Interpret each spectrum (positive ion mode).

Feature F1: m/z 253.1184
253.1197 392 precursor
236.0920 469 C12H14NO4+ loss of NH3
218.0811 242 C12H12NO3+ loss of H2O + NH3
207.1131 276 C11H15N2O2+ loss of CH2O2
166.0865 999 C9H12NO2+ loss of C3H5NO2
120.0810 828 C8H10N+
110.0717 91
100.0761 189 C5H10NO+
84.0814 152 C5H10N+
60.0452 529 C2H6NO+
Interpretation: [M+H]+ of C12H16N2O4; probably Ser-phe, NC(CO)C(=O)NC(Cc1ccccc1)C(=O)O or a near isomer. Likely class: Carboxylic acids and derivatives. RT = 0.7 min.
Structure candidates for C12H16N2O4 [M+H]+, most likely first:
0.90 Ser-phe, NC(CO)C(=O)NC(Cc1ccccc1)C(=O)O
0.10 none of these

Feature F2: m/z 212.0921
212.0903 400 precursor
194.0814 999 C10H12NO3+ loss of H2O
194.0451 288
176.0708 642 C10H10NO2+ loss of 2 H2O
170.0456 82 C7H8NO4+ loss of C3H6
166.0864 88 C9H12NO2+ loss of CH2O2
166.0500 910 C8H8NO3+ loss of C2H6O
153.0423 178 C7H7NO3+•
152.0344 228 C7H6NO3+ loss of C3H8O
148.0393 180 C8H6NO2+ loss of C2H8O2
Interpretation: Tentatively CC(O)CNc1cc(C(=O)O)ccc1O (C10H13NO4, [M+H]+). Likely class: Benzene and substituted derivatives. RT = 0.7 min.
Structure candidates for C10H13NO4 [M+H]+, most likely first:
0.66 CC(O)CNc1cc(C(=O)O)ccc1O
0.34 none of these

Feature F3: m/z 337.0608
293.0703 297 C12H13N4O3S+ loss of CO2
250.0653 466 C11H12N3O2S+ loss of C2HNO3
249.0571 275 C11H11N3O2S+•
184.0872 435 C11H10N3+
182.0710 235 C11H8N3+
156.0115 646 C6H6NO2S+
108.0448 304 C6H6NO+
95.0610 999 C5H7N2+
94.0530 173 C5H6N2+•
84.0814 221
Interpretation: Ion C13H13N4O5S+, likely [M+H]+ of C13H12N4O5S; structure open. RT = 0.7 min

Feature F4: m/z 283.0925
266.0657 231 C12H12NO6+ loss of NH3
247.0709 74 C12H11N2O4+ loss of 2 H2O
237.0858 77
154.0499 934 C7H8NO3+
136.0394 195 C7H6NO2+
130.0501 943 C5H8NO3+
102.0556 118 C4H8NO2+
84.0813 233 C5H10N+
84.0451 999 C4H6NO+
70.0658 127 C4H8N+
Interpretation: Ion C12H15N2O6+, likely [M+H]+ of C12H14N2O6; structure open. Likely class: Carboxylic acids and derivatives. RT = 0.8 min.
Structure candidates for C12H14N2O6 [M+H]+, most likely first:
0.06 NC(CCC(=O)Nc1ccc(O)c(C(=O)O)c1)C(=O)O
0.04 NC(CCC(=O)Nc1cc(C(=O)O)ccc1O)C(=O)O (in silico)
0.90 none of these

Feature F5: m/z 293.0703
293.0717 999 precursor
275.1032 335
199.0176 314 C7H7N2O3S+ loss of C5H6N2
182.0715 347 C11H8N3+
135.0556 445 C7H7N2O+
130.0864 352
95.0609 987 C5H7N2+
86.0971 253
84.0814 548
70.0659 416 C4H8N+
Interpretation: Ion C12H13N4O3S+, likely [M+H]+ of C12H12N4O3S; structure open. RT = 0.8 min

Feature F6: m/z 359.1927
359.1928 999 precursor
341.0765 122
323.0665 69
313.1872 318 C14H25N4O4+ loss of CH2O2
295.1763 111 C14H23N4O3+ loss of CH2O2 + H2O
267.1826 52 C13H23N4O2+ loss of C2H4O4
249.1711 12
129.1024 18 C6H13N2O+
86.0969 34 C5H12N+
84.0814 25 C5H10N+
Interpretation: Best ion formula, uncertain: C15H27N4O6+. A better scan would help confirm this. RT = 0.9 min

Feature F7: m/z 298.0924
280.0815 999 C13H14NO6+ loss of H2O
262.0712 535 C13H12NO5+ loss of 2 H2O
226.1550 136
216.0647 142
209.1287 360
190.0498 132 C10H8NO3+
146.0601 144 C9H8NO+
136.0617 121
84.0815 207 C5H10N+
70.0658 139 C4H8N+
Interpretation: Tentatively O=C(O)CCCC(Nc1c(O)cccc1C(=O)O)C(=O)O (C13H15NO7, [M+H]+). RT = 0.9 min.
Structure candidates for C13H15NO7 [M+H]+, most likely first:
0.69 O=C(O)CCCC(Nc1c(O)cccc1C(=O)O)C(=O)O
0.06 O=C(O)CCCC(Nc1cc(C(=O)O)ccc1O)C(=O)O
0.25 none of these

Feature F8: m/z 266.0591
266.0597 850 precursor
200.0823 223 C11H10N3O+ loss of H2O2S
172.0065 320 C6H6NO3S+ loss of C5H6N2
157.0063 52 C5H5N2O2S+
124.0394 275 C6H6NO2+
109.0527 146 C6H7NO+•
108.0448 244 C6H6NO+
95.0609 999 C5H7N2+
86.0970 50
80.0501 67 C5H6N+
Interpretation: [M+H]+ of C11H11N3O3S; a weak lead is 3-amino-4-hydroxy-N-pyridin-2-ylbenzenesulfonamide, Nc1cc(S(=O)(=O)Nc2ccccn2)ccc1O or something close to it. RT = 1.0 min.
Structure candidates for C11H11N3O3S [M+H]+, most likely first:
0.30 4-amino-3-hydroxy-N-pyridin-2-ylbenzenesulfonamide, Nc1ccc(S(=O)(=O)Nc2ccccn2)cc1O
0.29 3-amino-4-hydroxy-N-pyridin-2-ylbenzenesulfonamide, Nc1cc(S(=O)(=O)Nc2ccccn2)ccc1O
0.41 none of these

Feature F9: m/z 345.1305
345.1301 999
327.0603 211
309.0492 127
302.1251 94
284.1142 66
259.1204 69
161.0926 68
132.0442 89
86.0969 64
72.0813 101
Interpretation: Mass differences fit HNCO to 302.1251. By mass alone: 161.0926 C6H13N2O3+, 86.0969 C5H12N+, 72.0813 C4H10N+. Possible markers: 86.0969 (leucine or isoleucine immonium). RT = 1.1 min

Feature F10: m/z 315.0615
315.0624 279 precursor
297.0508 999 C15H9N2O5+ loss of H2O
279.0406 308
147.0947 80
129.1022 135
114.0665 178
86.0970 111
84.0814 165
72.0814 105
70.0657 165
Interpretation: Best ion formula, uncertain: C15H11N2O6+. RT = 1.2 min

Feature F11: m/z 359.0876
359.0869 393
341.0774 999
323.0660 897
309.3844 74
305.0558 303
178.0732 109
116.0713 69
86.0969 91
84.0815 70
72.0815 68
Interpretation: Formula candidates: C17H15N2O7+ 0.88. The first would be C17H14N2O7 as [M+H]+. Assuming C17H15N2O7+: assigned ions: 341.0774 C17H13N2O6+, 323.0660 C17H11N2O5+, 305.0558 C17H9N2O4+. Mass differences fit H2O to 341.0774, 2 H2O to 323.0660, 3 H2O to 305.0558. RT = 1.2 min

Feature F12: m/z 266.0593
266.0595 999 precursor
200.0823 305 C11H10N3O+ loss of H2O2S
172.0063 395 C6H6NO3S+ loss of C5H6N2
156.0116 170 C6H6NO2S+
124.0396 271 C6H6NO2+
120.0810 383 C8H10N+
109.0526 144 C6H7NO+•
108.0449 321 C6H6NO+
95.0610 941 C5H7N2+
86.0971 133
Interpretation: [M+H]+ of C11H11N3O3S; a weak lead is 3-amino-4-hydroxy-N-pyridin-2-ylbenzenesulfonamide, Nc1cc(S(=O)(=O)Nc2ccccn2)ccc1O or something close to it. RT = 1.3 min.
Structure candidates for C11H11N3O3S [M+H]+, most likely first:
0.30 4-amino-3-hydroxy-N-pyridin-2-ylbenzenesulfonamide, Nc1ccc(S(=O)(=O)Nc2ccccn2)cc1O
0.29 3-amino-4-hydroxy-N-pyridin-2-ylbenzenesulfonamide, Nc1cc(S(=O)(=O)Nc2ccccn2)ccc1O
0.41 none of these

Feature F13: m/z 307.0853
307.0860 505 precursor
213.0332 106 C8H9N2O3S+ loss of C5H6N2
182.0715 267 C11H8N3+
165.0659 180 C8H9N2O2+
150.0789 88
149.0711 259 C8H9N2O+
111.0556 73 C5H7N2O+
108.0686 88
107.0609 257 C6H7N2+
95.0609 999 C5H7N2+
Interpretation: Best ion formula, uncertain: C13H15N4O3S+. RT = 1.4 min

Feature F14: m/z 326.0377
326.0378 999 precursor
308.0276 701 C11H10N5O2S2+ loss of H2O
279.9974 114
279.0235 126
261.0326 380 C10H7N5O2S+•
260.0237 154 C10H6N5O2S+ loss of CH6OS
246.0447 238 C10H8N5OS+ loss of CH4O2S
233.0372 386 C9H7N5OS+•
232.0295 132 C9H6N5OS+ loss of C2H6O2S
164.0353 92 C8H6NO3+
Interpretation: [M+H]+ of C11H11N5O3S2, probably Urothion, CSc1c(C(O)CO)sc2nc3nc(N)[nH]c(=O)c3nc12. Likely class: Pteridines and derivatives. RT = 1.5 min.
Structure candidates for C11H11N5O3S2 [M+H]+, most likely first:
0.74 Urothion, CSc1c(C(O)CO)sc2nc3nc(N)[nH]c(=O)c3nc12
0.26 none of these

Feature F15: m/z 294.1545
294.1538 999 precursor
276.0866 251
258.0761 135
249.0966 435 C10H17O7+ loss of C2H7N
181.0340 624 C5H9O7+
180.9815 67
153.0416 74
114.1280 939
69.0705 57 C5H9+
58.0659 118
Interpretation: Best ion formula, uncertain: C12H24NO7+. The call may need more than this one scan. RT = 1.5 min

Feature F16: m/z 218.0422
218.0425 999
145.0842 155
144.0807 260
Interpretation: Composition C9H9NNaO4+; not identified further. This ion alone may not settle the call. RT = 1.7 min

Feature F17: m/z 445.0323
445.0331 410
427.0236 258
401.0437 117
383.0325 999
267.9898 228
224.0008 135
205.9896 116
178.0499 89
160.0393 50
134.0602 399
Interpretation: Mass differences fit H2O to 427.0236, CO2 to 401.0437. RT = 1.7 min

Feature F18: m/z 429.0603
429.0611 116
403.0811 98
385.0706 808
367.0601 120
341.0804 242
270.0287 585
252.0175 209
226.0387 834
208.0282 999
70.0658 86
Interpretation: Formula candidates: C16H17N2O10S+ 0.13. Mass differences fit CO2 to 385.0706. By mass alone: 70.0658 C4H8N+. RT = 1.7 min

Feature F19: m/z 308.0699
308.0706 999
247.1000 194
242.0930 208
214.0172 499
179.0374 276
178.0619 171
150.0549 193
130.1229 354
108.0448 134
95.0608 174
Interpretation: By mass alone: 108.0448 C6H6NO+, 95.0608 C5H7N2+. RT = 1.8 min

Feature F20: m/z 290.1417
290.1421 825 precursor
267.9911 46
247.1001 139 C14H16ClN2+ loss of C2H5N
224.0013 46
205.9906 31
179.0373 110 C9H8ClN2+
112.1125 999 C7H14N+
69.0707 79 C5H9+
Interpretation: Composition C16H21ClN3+; not identified further. RT = 1.8 min.
Structure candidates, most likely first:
0.30 Cletoquine, CC(CCCNCCO)Nc1ccnc2cc(Cl)ccc12 as [M+H-H2O]+
0.05 C=CNCCCC(C)Nc1ccnc2cc(Cl)ccc12 as [M+H]+ (in silico)
0.65 none of these

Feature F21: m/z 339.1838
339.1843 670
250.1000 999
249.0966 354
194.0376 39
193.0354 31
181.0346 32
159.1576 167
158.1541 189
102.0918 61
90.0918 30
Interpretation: By mass alone: 158.1541 C9H20NO+, 102.0918 C5H12NO+. RT = 1.9 min

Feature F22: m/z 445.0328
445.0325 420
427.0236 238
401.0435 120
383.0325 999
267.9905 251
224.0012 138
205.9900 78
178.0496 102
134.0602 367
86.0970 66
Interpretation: Mass differences fit H2O to 427.0236, CO2 to 401.0435. By mass alone: 86.0970 C5H12N+. RT = 1.9 min

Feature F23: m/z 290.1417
290.1416 826 precursor
267.9901 47
247.1001 110 C14H16ClN2+ loss of C2H5N
224.0011 35
179.0373 109 C9H8ClN2+
112.1125 999 C7H14N+
84.0814 41 C5H10N+
69.0705 72 C5H9+
Interpretation: Composition C16H21ClN3+; not identified further. RT = 2.1 min.
Structure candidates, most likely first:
0.30 Cletoquine, CC(CCCNCCO)Nc1ccnc2cc(Cl)ccc12 as [M+H-H2O]+
0.05 C=CNCCCC(C)Nc1ccnc2cc(Cl)ccc12 as [M+H]+ (in silico)
0.65 none of these

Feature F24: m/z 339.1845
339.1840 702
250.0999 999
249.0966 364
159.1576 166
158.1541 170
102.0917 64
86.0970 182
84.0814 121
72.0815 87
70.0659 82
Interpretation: By mass alone: 158.1541 C9H20NO+, 102.0917 C5H12NO+, 86.0970 C5H12N+, 84.0814 C5H10N+, 72.0815 C4H10N+, 70.0659 C4H8N+. Possible markers: 86.0970 (leucine or isoleucine immonium). RT = 2.2 min

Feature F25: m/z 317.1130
317.1128 999 precursor
299.1021 866 C16H15N2O4+ loss of H2O
299.0650 128
281.0532 39
271.1085 67 C15H15N2O3+ loss of CH2O2
158.1176 32
136.0392 27
86.0970 46
84.0814 48 C5H10N+
Interpretation: Best ion formula, uncertain: C16H17N2O5+. A better scan would help confirm this. RT = 2.3 min

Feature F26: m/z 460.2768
260.1614 127 C11H22N3O4+
173.1289 156 C8H17N2O2+
147.0763 108 C5H11N2O3+
130.0500 121 C5H8NO3+
129.1026 175 C6H13N2O+
86.0970 999 C5H12N+
84.0814 150 C5H10N+
84.0448 97 C4H6NO+
72.0814 233 C4H10N+
70.0658 226 C4H8N+
Interpretation: Ion C20H38N5O7+, likely [M+H]+ of C20H37N5O7; structure open. A better scan would help confirm this. RT = 2.3 min

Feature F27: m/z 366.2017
267.1339 374 C13H19N2O4+ loss of C5H9NO
201.1236 655 C9H17N2O3+
173.1286 854 C8H17N2O2+
166.0863 426 C9H12NO2+
136.0759 300 C8H10NO+
128.1072 431 C7H14NO+
120.0811 349 C8H10N+
86.0970 350 C5H12N+
74.0607 375 C3H8NO+
72.0815 999 C4H10N+
Interpretation: [M+H]+ of C18H27N3O5; a weak lead is Thr-Val-Phe, CC(C)C(NC(=O)C(N)C(C)O)C(=O)NC(Cc1ccccc1)C(=O)O or something close to it. RT = 2.4 min.
Structure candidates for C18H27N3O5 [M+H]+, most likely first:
0.26 Val-Thr-Phe, CC(C)C(N)C(=O)NC(C(=O)NC(Cc1ccccc1)C(=O)O)C(C)O
0.08 Thr-Val-Phe, CC(C)C(NC(=O)C(N)C(C)O)C(=O)NC(Cc1ccccc1)C(=O)O
0.66 none of these

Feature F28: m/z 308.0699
308.0699 879 precursor
242.0924 537 C13H12N3O2+ loss of H2O2S
198.0220 793 C8H8NO3S+
162.0662 87 C8H8N3O+
136.0758 88 C8H10NO+
134.0601 451 C8H8NO+
111.0556 151 C5H7N2O+
110.0478 999 C5H6N2O+•
109.0400 127 C5H5N2O+
108.0448 232 C6H6NO+
Interpretation: Tentatively N-[4-[(3-hydroxy-2-pyridinyl)sulfamoyl]phenyl]acetamide, CC(=O)Nc1ccc(S(=O)(=O)Nc2ncccc2O)cc1 (C13H13N3O4S, [M+H]+). RT = 2.5 min.
Structure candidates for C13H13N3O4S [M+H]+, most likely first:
0.64 N-[4-[(3-hydroxy-2-pyridinyl)sulfamoyl]phenyl]acetamide, CC(=O)Nc1ccc(S(=O)(=O)Nc2ncccc2O)cc1
0.08 N-[4-[(5-hydroxy-2-pyridinyl)sulfamoyl]phenyl]acetamide, CC(=O)Nc1ccc(S(=O)(=O)Nc2ccc(O)cn2)cc1
0.28 none of these

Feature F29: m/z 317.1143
317.1135 986 precursor
299.1028 999 C16H15N2O4+ loss of H2O
281.0920 212 C16H13N2O3+ loss of 2 H2O
215.1431 63
213.1276 65 C15H17O+
185.1284 60
158.1377 57
157.1338 164
87.1004 47
86.0971 263
Interpretation: Best ion formula, uncertain: C16H17N2O5+. A better scan would help confirm this. RT = 2.6 min

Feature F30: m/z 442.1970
442.1985 276 precursor
317.1131 999 C16H17N2O5+
305.1128 806 C15H17N2O5+
299.1025 711 C16H15N2O4+
287.1024 420 C15H15N2O4+
215.1390 183 C10H19N2O3+
138.0914 912 C8H12NO+
120.0811 123 C8H10N+
86.0970 311 C5H12N+
70.0656 211 C4H8N+
Interpretation: Best ion formula, uncertain: C23H28N3O6+. This ion alone may not settle the call. RT = 2.7 min

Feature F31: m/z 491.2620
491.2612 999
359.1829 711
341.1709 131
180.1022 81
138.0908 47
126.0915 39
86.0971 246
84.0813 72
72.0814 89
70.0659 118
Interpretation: By mass alone: 126.0915 C7H12NO+, 86.0971 C5H12N+, 84.0813 C5H10N+, 72.0814 C4H10N+, 70.0659 C4H8N+. Possible markers: 86.0971 (leucine or isoleucine immonium), 70.0659 (proline immonium). RT = 2.9 min

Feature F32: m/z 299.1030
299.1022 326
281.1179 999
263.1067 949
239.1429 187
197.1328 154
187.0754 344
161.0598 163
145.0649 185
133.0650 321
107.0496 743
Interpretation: Best ion formula, uncertain: C16H15N2O4+. A better scan would help confirm this. RT = 3.0 min

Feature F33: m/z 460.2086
335.2360 54
317.2262 41
317.1133 999 C16H17N2O5+
299.1028 471 C16H15N2O4+
166.0861 51 C9H12NO2+
126.0917 67 C7H12NO+
86.0970 65 C5H12N+
84.0812 39
83.0862 59 C6H11+
55.0550 37
Interpretation: Best ion formula, uncertain: C23H30N3O7+. This ion alone may not settle the call. RT = 3.0 min

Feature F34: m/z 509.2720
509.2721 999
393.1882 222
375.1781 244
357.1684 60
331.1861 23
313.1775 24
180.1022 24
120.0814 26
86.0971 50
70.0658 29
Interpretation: By mass alone: 120.0814 C8H10N+, 86.0971 C5H12N+, 70.0658 C4H8N+. Possible markers: 86.0971 (leucine or isoleucine immonium). RT = 3.0 min

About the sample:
Organism or sample type: Homo sapiens
Acquired on: Q Exactive
Method: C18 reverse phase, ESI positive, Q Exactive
Extract: methanol-water (1:1)
Time: visit T3
Material: feces
Treatment: anti-inflammatory diet
Clinical group: rheumatoid arthritis
Dataset: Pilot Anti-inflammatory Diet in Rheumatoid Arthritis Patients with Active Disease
